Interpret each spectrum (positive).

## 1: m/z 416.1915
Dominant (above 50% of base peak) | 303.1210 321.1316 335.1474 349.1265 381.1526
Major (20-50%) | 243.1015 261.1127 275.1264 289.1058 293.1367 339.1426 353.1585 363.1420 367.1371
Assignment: Composition C19H30NO9+; not identified further. A better scan would help confirm this. It comes off at 6.1 min.

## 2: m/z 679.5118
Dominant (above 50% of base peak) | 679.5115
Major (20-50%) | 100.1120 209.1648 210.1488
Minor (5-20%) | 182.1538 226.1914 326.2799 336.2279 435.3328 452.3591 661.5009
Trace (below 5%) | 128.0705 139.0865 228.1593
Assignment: [M+H]+ of C36H66N6O6; a weak lead is O=C1CCCCC(=O)NCCCCCCNC(=O)CCCCC(=O)NCCCCCCNC(=O)CCCCC(=O)NCCCCCCN1 or something close to it. Likely class: Lactams. It comes off at 5.4 min.
Chance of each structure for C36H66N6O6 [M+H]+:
O=C1CCCCC(=O)NCCCCCCNC(=O)CCCCC(=O)NCCCCCCNC(=O)CCCCC(=O)NCCCCCCN1, p=0.35
other, p=0.65
Peak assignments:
679.5115 C36H67N6O6+ (precursor)
661.5009 C36H65N6O5+
452.3591 C24H46N5O3+
435.3328 C24H43N4O3+
336.2279 C18H30N3O3+
326.2799 C18H36N3O2+
228.1593 C12H22NO3+
226.1914 C12H24N3O+
210.1488 C12H20NO2+
209.1648 C12H21N2O+
182.1538 C11H20NO+
139.0865 C7H11N2O+
128.0705 C6H10NO2+
100.1120 C6H14N+

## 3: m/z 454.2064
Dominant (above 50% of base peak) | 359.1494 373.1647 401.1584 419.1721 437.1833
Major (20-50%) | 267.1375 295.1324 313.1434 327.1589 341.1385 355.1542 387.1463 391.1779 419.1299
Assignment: C22H32NO9+; most likely C22H28O9 as [M+NH4]+. No structure assigned. Likely class: Prenol lipids. It comes off at 5.8 min.
Peak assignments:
401.1584 C22H25O7+
373.1647 C21H25O6+
359.1494 C20H23O6+
355.1542 C21H23O5+
341.1385 C20H21O5+
327.1589 C20H23O4+
313.1434 C19H21O4+
295.1324 C19H19O3+

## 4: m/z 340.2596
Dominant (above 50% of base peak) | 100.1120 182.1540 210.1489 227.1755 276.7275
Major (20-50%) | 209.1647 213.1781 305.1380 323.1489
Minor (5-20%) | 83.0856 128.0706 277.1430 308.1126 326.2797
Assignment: Best ion formula, uncertain: C18H34N3O3+. It comes off at 5.4 min.
Peak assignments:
227.1755 C12H23N2O2+
210.1489 C12H20NO2+
209.1647 C12H21N2O+
182.1540 C11H20NO+
128.0706 C6H10NO2+
100.1120 C6H14N+
83.0856 C6H11+

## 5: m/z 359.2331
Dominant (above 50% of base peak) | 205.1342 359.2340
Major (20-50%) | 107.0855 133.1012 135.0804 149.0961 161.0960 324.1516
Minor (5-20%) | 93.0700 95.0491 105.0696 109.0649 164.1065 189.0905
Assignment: C21H31N2O3+; most likely C21H30N2O3 as [M+H]+. No structure assigned. A better scan would help confirm this. It comes off at 5.5 min.
Peak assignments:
359.2340 C21H31N2O3+ (precursor)
205.1342 C12H17N2O+
189.0905 C12H13O2+
164.1065 C10H14NO+
161.0960 C11H13O+
149.0961 C10H13O+
135.0804 C9H11O+
109.0649 C7H9O+
107.0855 C8H11+
105.0696 C8H9+
95.0491 C6H7O+
93.0700 C7H9+

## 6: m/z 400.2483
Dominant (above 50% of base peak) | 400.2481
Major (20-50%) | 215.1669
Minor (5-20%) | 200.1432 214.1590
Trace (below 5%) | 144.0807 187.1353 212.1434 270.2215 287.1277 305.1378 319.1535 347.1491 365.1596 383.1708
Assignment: Best ion formula, uncertain: C24H34NO4+. It comes off at 5.7 min.
Peak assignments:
400.2481 C24H34NO4+ (precursor)
287.1277 C17H19O4+
270.2215 C19H28N+
215.1669 C15H21N+•
214.1590 C15H20N+
212.1434 C15H18N+
200.1432 C14H18N+
144.0807 C10H10N+

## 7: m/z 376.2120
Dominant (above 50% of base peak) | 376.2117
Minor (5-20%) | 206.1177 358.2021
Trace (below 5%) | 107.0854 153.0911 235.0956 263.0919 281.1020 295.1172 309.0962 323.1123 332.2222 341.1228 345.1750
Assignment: C21H30NO5+; most likely C21H29NO5 as [M+H]+. No structure assigned. It comes off at 5.0 min.
Peak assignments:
376.2117 C21H30NO5+ (precursor)
358.2021 C21H28NO4+
332.2222 C20H30NO3+
263.0919 C14H15O5+
235.0956 C13H15O4+
206.1177 C12H16NO2+
153.0911 C9H13O2+
107.0854 C8H11+

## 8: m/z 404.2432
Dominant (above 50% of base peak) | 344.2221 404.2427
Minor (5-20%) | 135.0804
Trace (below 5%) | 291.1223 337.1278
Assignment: C23H34NO5+; most likely C23H33NO5 as [M+H]+. No structure assigned. It comes off at 5.7 min.
Peak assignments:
404.2427 C23H34NO5+ (precursor)
344.2221 C21H30NO3+
291.1223 C16H19O5+
135.0804 C9H11O+

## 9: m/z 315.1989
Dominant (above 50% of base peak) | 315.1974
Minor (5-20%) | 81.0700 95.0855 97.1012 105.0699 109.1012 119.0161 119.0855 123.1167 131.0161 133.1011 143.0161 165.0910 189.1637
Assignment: Small ions: 123.1167 C9H15+, 109.1012 C8H13+, 105.0699 C8H9+, 97.1012 C7H13+, 95.0855 C7H11+, 81.0700 C6H9+. Tentative formulas, best first: C17H31O3S+ (89% of fragment height). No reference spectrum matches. It comes off at 6.1 min.

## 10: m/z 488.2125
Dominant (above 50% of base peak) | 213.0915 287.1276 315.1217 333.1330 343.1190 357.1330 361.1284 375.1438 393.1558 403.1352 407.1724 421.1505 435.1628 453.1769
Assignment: Composition C22H34NO11+; not identified further. It comes off at 5.8 min.
Peak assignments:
453.1769 C22H29O10+
421.1505 C21H25O9+
393.1558 C20H25O8+
375.1438 C20H23O7+
361.1284 C19H21O7+
357.1330 C20H21O6+
343.1190 C19H19O6+
213.0915 C14H13O2+

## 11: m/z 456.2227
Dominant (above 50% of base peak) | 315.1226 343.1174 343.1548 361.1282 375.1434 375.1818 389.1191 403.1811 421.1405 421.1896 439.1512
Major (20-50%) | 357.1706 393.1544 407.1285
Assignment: Composition C22H34NO9+; not identified further. It comes off at 5.7 min.
Peak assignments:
393.1544 C20H25O8+
375.1818 C21H27O6+
375.1434 C20H23O7+
361.1282 C19H21O7+
357.1706 C21H25O5+
343.1548 C20H23O5+
343.1174 C19H19O6+

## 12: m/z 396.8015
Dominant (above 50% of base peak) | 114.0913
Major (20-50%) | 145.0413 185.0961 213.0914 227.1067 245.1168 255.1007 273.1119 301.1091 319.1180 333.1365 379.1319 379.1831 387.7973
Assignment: Small ions: 114.0913 C6H12NO+. Formula: undetermined. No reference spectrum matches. It comes off at 5.4 min.

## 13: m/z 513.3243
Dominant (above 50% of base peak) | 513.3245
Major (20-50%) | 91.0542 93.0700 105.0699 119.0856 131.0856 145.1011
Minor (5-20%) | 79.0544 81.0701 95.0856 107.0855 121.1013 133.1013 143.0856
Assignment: Tentative formulas, best first: C28H49O6S+ (100% of fragment height). Top candidate: [M+H]+ of C28H48O6S. Assuming C28H49O6S+: fragment formulas: 145.1011 C11H13+, 143.0856 C11H11+, 131.0856 C10H11+, 121.1013 C9H13+, 119.0856 C9H11+, 107.0855 C8H11+, 105.0699 C8H9+, 95.0856 C7H11+, 93.0700 C7H9+, 91.0542 C7H7+, 81.0701 C6H9+, 79.0544 C6H7+. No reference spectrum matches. It comes off at 6.1 min.

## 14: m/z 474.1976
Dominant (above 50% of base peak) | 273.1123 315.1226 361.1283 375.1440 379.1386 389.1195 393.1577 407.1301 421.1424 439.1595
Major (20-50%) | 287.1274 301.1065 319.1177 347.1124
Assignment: C21H32NO11+; most likely C21H28O11 as [M+NH4]+. No structure assigned. It comes off at 5.2 min.
Peak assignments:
439.1595 C21H27O10+
379.1386 C19H23O8+
375.1440 C20H23O7+
361.1283 C19H21O7+
347.1124 C18H19O7+
315.1226 C18H19O5+

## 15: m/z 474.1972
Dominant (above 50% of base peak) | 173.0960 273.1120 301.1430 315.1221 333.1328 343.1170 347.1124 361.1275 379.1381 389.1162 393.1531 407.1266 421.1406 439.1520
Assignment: Best ion formula, uncertain: C21H32NO11+. It comes off at 5.6 min.
Peak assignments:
393.1531 C20H25O8+
379.1381 C19H23O8+
361.1275 C19H21O7+
347.1124 C18H19O7+
343.1170 C19H19O6+
333.1328 C18H21O6+
315.1221 C18H19O5+
301.1430 C18H21O4+
173.0960 C12H13O+

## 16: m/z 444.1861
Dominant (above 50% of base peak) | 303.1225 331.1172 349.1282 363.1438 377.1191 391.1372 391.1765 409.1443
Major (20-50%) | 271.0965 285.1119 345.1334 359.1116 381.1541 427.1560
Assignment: C20H30NO10+; most likely C20H26O10 as [M+NH4]+. No structure assigned. It comes off at 5.5 min.
Peak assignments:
391.1372 C20H23O8+
381.1541 C19H25O8+
363.1438 C19H23O7+
359.1116 C19H19O7+
349.1282 C18H21O7+
345.1334 C19H21O6+
331.1172 C18H19O6+
303.1225 C17H19O5+
285.1119 C17H17O4+

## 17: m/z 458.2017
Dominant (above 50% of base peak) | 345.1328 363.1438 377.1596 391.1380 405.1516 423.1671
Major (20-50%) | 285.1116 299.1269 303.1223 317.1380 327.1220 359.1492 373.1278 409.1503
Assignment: C21H32NO10+; most likely C21H28O10 as [M+NH4]+. No structure assigned. It comes off at 5.7 min.
Peak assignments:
409.1503 C20H25O9+
391.1380 C20H23O8+
377.1596 C20H25O7+
373.1278 C20H21O7+
363.1438 C19H23O7+
359.1492 C20H23O6+
345.1328 C19H21O6+
327.1220 C19H19O5+
317.1380 C18H21O5+
299.1269 C18H19O4+

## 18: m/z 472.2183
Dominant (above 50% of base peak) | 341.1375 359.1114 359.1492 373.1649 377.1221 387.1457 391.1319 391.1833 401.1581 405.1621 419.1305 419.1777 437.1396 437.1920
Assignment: Composition C22H34NO10+; not identified further. It comes off at 5.4 min.
Peak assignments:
419.1777 C18H29NO10+•
405.1621 C17H27NO10+•
401.1581 C22H25O7+
391.1833 C17H29NO9+•
377.1221 C19H21O8+
373.1649 C21H25O6+
359.1492 C20H23O6+
359.1114 C19H19O7+
341.1375 C20H21O5+

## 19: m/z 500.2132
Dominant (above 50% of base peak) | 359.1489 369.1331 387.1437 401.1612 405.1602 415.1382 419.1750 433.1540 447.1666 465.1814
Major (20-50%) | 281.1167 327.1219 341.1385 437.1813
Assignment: C23H34NO11+; most likely C23H30O11 as [M+NH4]+. No structure assigned. It comes off at 5.3 min.
Chance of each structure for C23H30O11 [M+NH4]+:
COC(=O)C12OCC34C(CC5C(C)CC(=O)C(O)C5(C)C3C(O)C1O)OC(=O)C(OC(C)=O)C24, p=0.29
COC(=O)C12OCC34C(CC5C(C)=CC(O)C(O)C5(C)C3C(O)C1O)OC(=O)C(OC(C)=O)C24, p=0.07
C=C(C)C1CC2OC(=O)C(OC(C)=O)C3C4(C(=O)OC)OCC23C(C(O)C4O)C1(C)CC(=O)O, p=0.06
other, p=0.58
Peak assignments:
447.1666 C23H27O9+
437.1813 C22H29O9+
415.1382 C22H23O8+
387.1437 C21H23O7+
369.1331 C21H21O6+
359.1489 C20H23O6+
341.1385 C20H21O5+

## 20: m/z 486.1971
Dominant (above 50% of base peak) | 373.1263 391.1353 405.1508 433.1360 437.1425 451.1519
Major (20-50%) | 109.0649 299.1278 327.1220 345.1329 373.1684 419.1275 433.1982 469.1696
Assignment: Composition C22H32NO11+; not identified further. It comes off at 5.5 min.
Peak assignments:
469.1696 C22H29O11+
437.1425 C21H25O10+
345.1329 C19H21O6+
327.1220 C19H19O5+
109.0649 C7H9O+

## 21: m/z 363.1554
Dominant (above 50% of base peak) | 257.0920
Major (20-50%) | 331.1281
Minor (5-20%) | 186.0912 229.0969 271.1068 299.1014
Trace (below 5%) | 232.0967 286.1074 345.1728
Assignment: C18H23N2O6+; most likely C18H22N2O6 as [M+H]+. No structure assigned. It comes off at 5.4 min.
Peak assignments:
331.1281 C17H19N2O5+
299.1014 C16H15N2O4+
286.1074 C16H16NO4+
271.1068 C15H15N2O3+
257.0920 C14H13N2O3+
232.0967 C13H14NO3+
229.0969 C13H13N2O2+
186.0912 C12H12NO+

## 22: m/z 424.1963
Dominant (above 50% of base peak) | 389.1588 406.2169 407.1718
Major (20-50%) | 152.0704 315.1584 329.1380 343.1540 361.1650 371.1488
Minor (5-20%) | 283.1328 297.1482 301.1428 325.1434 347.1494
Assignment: Composition C21H30NO8+; not identified further. It comes off at 5.8 min.
Peak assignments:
407.1718 C21H27O8+
389.1588 C21H25O7+
371.1488 C21H23O6+
361.1650 C20H25O6+
347.1494 C19H23O6+
343.1540 C20H23O5+
329.1380 C19H21O5+
325.1434 C20H21O4+
315.1584 C19H23O4+
301.1428 C18H21O4+
297.1482 C19H21O3+
283.1328 C18H19O3+
152.0704 C8H10NO2+

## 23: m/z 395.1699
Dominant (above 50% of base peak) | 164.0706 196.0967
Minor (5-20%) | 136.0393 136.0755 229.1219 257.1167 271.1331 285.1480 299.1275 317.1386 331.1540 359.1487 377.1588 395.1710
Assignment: C20H27O8+; most likely C20H26O8 as [M+H]+. No structure assigned. Some main peaks are unassigned, so the spectrum may be mixed. It comes off at 6.0 min.

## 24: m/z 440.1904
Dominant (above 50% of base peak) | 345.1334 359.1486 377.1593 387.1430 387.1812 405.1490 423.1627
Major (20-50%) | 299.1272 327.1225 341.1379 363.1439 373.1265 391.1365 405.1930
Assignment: C21H30NO9+; most likely C21H26O9 as [M+NH4]+. No structure assigned. It comes off at 5.8 min.
Peak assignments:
387.1430 C21H23O7+
377.1593 C20H25O7+
363.1439 C19H23O7+
359.1486 C20H23O6+
345.1334 C19H21O6+
341.1379 C20H21O5+
327.1225 C19H19O5+
299.1272 C18H19O4+

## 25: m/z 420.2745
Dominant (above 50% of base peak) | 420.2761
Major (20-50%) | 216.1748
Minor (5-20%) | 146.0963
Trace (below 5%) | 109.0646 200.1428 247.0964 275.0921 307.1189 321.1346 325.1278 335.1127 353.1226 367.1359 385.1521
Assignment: Small ions: 146.0963 C10H12N+, 109.0646 C7H9O+. Tentative formulas, best first: C24H38NO5+ (51% of fragment height). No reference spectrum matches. It comes off at 5.5 min.

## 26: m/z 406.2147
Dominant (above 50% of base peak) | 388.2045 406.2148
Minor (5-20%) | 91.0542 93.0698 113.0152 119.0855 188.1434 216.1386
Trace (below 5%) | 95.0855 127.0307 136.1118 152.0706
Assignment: C23H33ClNO3+; most likely C23H32ClNO3 as [M+H]+. No structure assigned. It comes off at 5.5 min.
Chance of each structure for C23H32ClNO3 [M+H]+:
halichlorine, CC1C=CC(O)C=C(Cl)CCOC(=O)C2=CCC3CCCC4(CCCC14)N3C2, p=0.19
other, p=0.81
Peak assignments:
406.2148 C23H33ClNO3+ (precursor)
388.2045 C23H31ClNO2+
216.1386 C14H18NO+
188.1434 C13H18N+
152.0706 C8H10NO2+
136.1118 C9H14N+
127.0307 C7H8Cl+
119.0855 C9H11+
113.0152 C6H6Cl+
95.0855 C7H11+
93.0698 C7H9+
91.0542 C7H7+

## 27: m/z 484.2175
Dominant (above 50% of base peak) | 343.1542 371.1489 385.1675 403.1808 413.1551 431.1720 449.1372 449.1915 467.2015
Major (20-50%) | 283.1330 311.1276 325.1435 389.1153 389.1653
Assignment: C23H34NO10+; most likely C23H30O10 as [M+NH4]+. No structure assigned. It comes off at 5.4 min.

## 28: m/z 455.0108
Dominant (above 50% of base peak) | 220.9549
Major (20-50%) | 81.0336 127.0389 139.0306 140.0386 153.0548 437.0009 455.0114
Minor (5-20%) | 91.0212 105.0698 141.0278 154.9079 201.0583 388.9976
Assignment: Losses from the precursor: H2O to 437.0009. Small ions: 153.0548 C8H9O3+, 127.0389 C6H7O3+, 105.0698 C8H9+, 81.0336 C5H5O+. Formula: undetermined. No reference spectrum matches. It comes off at 5.4 min.

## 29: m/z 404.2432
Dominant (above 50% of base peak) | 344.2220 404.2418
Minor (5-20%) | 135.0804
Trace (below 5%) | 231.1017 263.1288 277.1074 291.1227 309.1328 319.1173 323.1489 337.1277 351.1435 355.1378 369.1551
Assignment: C23H34NO5+; most likely C23H33NO5 as [M+H]+. No structure assigned. It comes off at 6.1 min.
Peak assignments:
404.2418 C23H34NO5+ (precursor)
344.2220 C21H30NO3+
291.1227 C16H19O5+
277.1074 C15H17O5+
263.1288 C15H19O4+
231.1017 C14H15O3+
135.0804 C9H11O+

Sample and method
Source given for the study: environmental samples
Mass spectrometer: Q Exactive
Preparation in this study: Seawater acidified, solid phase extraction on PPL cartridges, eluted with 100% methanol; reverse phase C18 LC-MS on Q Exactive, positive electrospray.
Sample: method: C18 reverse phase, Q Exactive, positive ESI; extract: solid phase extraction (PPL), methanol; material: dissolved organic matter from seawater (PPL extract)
Data set: Lab ETNP 2017 and 2018
Keywords: DOM, marine metabolomes
